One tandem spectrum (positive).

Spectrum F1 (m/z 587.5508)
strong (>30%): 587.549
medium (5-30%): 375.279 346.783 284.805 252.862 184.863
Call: Likely inorganic or metal-containing ion. Confidence 0.65. RT 8.3 min.

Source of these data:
Organism: Sarcophyton glaucum
Mass spectrometer: maXis
Study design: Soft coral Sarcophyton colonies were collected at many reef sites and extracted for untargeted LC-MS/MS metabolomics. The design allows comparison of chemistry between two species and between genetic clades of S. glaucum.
Material: soft coral tissue, dried
Method: C18 reverse phase, ESI positive, maXis
Latitude and longitude as deposited: 7.31 N, 134.52 E
Genotype: clade F
Extract: dichloromethane-methanol (1:1)
Dataset: Sarcophyton coral samples from Palau
Repository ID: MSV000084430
